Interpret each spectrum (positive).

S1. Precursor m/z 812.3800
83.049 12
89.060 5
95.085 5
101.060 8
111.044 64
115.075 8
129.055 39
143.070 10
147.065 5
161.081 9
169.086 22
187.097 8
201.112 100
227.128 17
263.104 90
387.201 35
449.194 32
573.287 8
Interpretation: Low-mass fragments fit 161.081 C7H13O4+, 143.070 C7H11O3+, 129.055 C6H9O3+, 115.075 C6H11O2+, 111.044 C6H7O2+, 101.060 C5H9O2+, 95.085 C7H11+, 89.060 C4H9O2+, 83.049 C5H7O+. Formula: undetermined. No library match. Retention 10.6 min.

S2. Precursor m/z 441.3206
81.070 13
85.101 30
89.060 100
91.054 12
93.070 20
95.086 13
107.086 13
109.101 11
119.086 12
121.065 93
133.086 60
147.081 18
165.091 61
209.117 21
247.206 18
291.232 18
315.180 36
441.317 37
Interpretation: [M+H]+ of C25H44O6; a weak lead is CCCCCCCCCc1ccc(OCCOCCOCCOCCOCCO)cc1 or something close to it. Retention 10.7 min.
Peaks: m/z 81.070 C6H9+; m/z 85.101 C6H13+; m/z 91.054 C7H7+; m/z 93.070 C7H9+; m/z 95.086 C7H11+; m/z 107.086 C8H11+; m/z 109.101 C8H13+; m/z 119.086 C9H11+; m/z 121.065 C8H9O+; m/z 147.081 C10H11O+; m/z 165.091 C10H13O2+; m/z 209.117 C12H17O3+; m/z 247.206 C17H27O+; m/z 291.232 C19H31O2+; m/z 315.180 C16H27O6+; m/z 441.317 C25H45O6+ precursor
Possible structures for C25H44O6 [M+H]+ (probability): CCCCCCC(C)(C)c1ccc(OCCOCCOCCOCCOCCO)cc1 (0.23); CCCCCCCCCc1ccc(OCCOCCOCCOCCOCCO)cc1 (0.22); not listed (0.55)

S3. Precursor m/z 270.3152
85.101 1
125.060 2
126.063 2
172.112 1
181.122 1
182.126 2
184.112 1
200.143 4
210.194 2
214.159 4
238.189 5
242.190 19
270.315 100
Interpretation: Formula: undetermined. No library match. Retention 10.6 min.

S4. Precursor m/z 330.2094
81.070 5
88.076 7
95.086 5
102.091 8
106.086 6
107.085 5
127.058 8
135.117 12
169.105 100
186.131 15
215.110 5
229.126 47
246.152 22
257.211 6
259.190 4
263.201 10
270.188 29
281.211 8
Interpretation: Likely formula C17H31NO3S ([M+H]+, ion C17H32NO3S+). Class: Carboxylic acids and derivatives. Retention 10.5 min.
Peaks: m/z 81.070 C6H9+; m/z 88.076 C4H10NO+; m/z 95.086 C7H11+; m/z 102.091 C5H12NO+; m/z 106.086 C4H12NO2+; m/z 107.085 C8H11+; m/z 127.058 C7H11S+; m/z 135.117 C10H15+; m/z 169.105 C10H17S+; m/z 186.131 C10H20NS+; m/z 215.110 C11H19O2S+; m/z 229.126 C12H21O2S+; m/z 246.152 C12H24NO2S+ (C5H8O lost); m/z 257.211 C15H29O3+ (C2H3NS lost); m/z 263.201 C17H27O2+ (H5NOS lost); m/z 270.188 C15H28NOS+ (C2H4O2 lost); m/z 281.211 C17H29O3+ (H3NS lost)

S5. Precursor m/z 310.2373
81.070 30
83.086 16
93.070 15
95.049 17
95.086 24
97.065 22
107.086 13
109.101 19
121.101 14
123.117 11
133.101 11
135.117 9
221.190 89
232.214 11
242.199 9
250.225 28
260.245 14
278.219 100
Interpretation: Tentative composition C18H32NO3+. Retention 10.8 min.
Peaks: m/z 81.070 C6H9+; m/z 83.086 C6H11+; m/z 93.070 C7H9+; m/z 95.049 C6H7O+; m/z 95.086 C7H11+; m/z 97.065 C6H9O+; m/z 107.086 C8H11+; m/z 109.101 C8H13+; m/z 121.101 C9H13+; m/z 123.117 C9H15+; m/z 133.101 C10H13+; m/z 135.117 C10H15+; m/z 221.190 C15H25O+ (C3H7NO2 lost)

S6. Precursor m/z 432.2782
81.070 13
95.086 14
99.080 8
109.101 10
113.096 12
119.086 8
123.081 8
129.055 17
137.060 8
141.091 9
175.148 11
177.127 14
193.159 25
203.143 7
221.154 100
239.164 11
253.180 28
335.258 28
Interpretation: Tentative composition C22H42NO5S+. Another ion of the same compound would help confirm this. Retention 10.9 min.
Peaks: m/z 81.070 C6H9+; m/z 95.086 C7H11+; m/z 99.080 C6H11O+; m/z 109.101 C8H13+; m/z 113.096 C7H13O+; m/z 119.086 C9H11+; m/z 123.081 C8H11O+; m/z 129.055 C6H9O3+; m/z 137.060 C8H9O2+; m/z 141.091 C8H13O2+; m/z 175.148 C13H19+; m/z 177.127 C12H17O+; m/z 193.159 C13H21O+; m/z 203.143 C14H19O+; m/z 221.154 C14H21O2+; m/z 239.164 C14H23O3+; m/z 253.180 C15H25O3+; m/z 335.258 C21H35O3+ (CH7NO2S lost)

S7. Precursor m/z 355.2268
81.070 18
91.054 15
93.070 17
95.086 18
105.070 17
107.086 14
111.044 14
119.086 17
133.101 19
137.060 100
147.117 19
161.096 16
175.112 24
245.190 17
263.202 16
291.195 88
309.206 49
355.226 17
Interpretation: Tentative composition C23H31O3+. Retention 10.7 min.
Peaks: m/z 81.070 C6H9+; m/z 91.054 C7H7+; m/z 93.070 C7H9+; m/z 95.086 C7H11+; m/z 105.070 C8H9+; m/z 107.086 C8H11+; m/z 111.044 C6H7O2+; m/z 119.086 C9H11+; m/z 133.101 C10H13+; m/z 137.060 C8H9O2+; m/z 147.117 C11H15+; m/z 161.096 C11H13O+; m/z 175.112 C12H15O+; m/z 245.190 C17H25O+; m/z 263.202 C17H27O2+ (C6H4O lost); m/z 291.195 C18H27O3+ (C5H4 lost); m/z 355.226 C23H31O3+ precursor

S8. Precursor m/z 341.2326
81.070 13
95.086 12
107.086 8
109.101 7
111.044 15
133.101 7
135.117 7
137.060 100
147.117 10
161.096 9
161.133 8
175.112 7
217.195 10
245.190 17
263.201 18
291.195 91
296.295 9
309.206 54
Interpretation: Likely formula C19H32O5 ([M+H]+, ion C19H33O5+). Retention 10.3 min.
Peaks: m/z 81.070 C6H9+; m/z 95.086 C7H11+; m/z 107.086 C8H11+; m/z 109.101 C8H13+; m/z 111.044 C6H7O2+; m/z 133.101 C10H13+; m/z 135.117 C10H15+; m/z 137.060 C8H9O2+; m/z 147.117 C11H15+; m/z 161.096 C11H13O+; m/z 161.133 C12H17+; m/z 175.112 C12H15O+; m/z 217.195 C16H25+; m/z 245.190 C17H25O+ (C2H8O4 lost); m/z 263.201 C17H27O2+ (C2H6O3 lost); m/z 291.195 C18H27O3+ (CH6O2 lost); m/z 309.206 C18H29O4+ (CH4O lost)

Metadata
Source given for the study: environmental samples
Acquired on: Q Exactive
Study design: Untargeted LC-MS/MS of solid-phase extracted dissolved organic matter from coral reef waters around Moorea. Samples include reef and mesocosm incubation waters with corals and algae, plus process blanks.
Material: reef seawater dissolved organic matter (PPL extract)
Extract: solid-phase extraction (PPL)
Setting: coral reef, Moorea
Project: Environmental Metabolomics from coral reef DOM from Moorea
